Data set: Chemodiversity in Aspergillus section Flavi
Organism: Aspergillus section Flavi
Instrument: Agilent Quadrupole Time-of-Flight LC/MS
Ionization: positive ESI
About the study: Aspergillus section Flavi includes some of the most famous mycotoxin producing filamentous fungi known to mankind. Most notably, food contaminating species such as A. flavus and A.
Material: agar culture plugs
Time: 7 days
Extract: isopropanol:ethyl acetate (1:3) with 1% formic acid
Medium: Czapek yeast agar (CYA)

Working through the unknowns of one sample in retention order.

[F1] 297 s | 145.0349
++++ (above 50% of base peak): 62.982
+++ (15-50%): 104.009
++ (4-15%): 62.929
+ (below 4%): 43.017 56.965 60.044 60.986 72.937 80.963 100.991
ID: Likely inorganic or metal-containing ion. This scan alone may not settle the call.

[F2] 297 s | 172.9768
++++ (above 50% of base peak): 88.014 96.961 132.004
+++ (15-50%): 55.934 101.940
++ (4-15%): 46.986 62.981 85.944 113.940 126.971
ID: Likely inorganic or metal-containing ion.

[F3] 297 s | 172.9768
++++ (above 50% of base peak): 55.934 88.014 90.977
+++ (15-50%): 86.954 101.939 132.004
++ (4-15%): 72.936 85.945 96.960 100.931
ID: Likely inorganic or metal-containing ion.

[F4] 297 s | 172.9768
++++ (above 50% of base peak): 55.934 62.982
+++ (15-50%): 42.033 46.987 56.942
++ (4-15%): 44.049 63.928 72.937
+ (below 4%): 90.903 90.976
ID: Likely inorganic or metal-containing ion.

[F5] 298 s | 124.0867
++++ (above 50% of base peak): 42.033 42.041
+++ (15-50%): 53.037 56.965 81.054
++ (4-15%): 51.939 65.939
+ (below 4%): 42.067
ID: C6H10N3+; most likely C6H9N3 as [M+H]+. No structure assigned.

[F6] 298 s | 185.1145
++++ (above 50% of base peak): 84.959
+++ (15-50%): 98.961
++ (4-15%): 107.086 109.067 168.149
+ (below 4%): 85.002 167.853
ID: Likely inorganic or metal-containing ion. This scan alone may not settle the call.

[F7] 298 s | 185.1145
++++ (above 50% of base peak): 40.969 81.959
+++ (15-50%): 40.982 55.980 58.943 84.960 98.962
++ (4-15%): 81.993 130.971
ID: Likely inorganic or metal-containing ion. This scan alone may not settle the call.

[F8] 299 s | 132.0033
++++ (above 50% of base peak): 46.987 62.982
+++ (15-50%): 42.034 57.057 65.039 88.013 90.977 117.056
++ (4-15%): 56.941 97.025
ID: Likely inorganic or metal-containing ion.
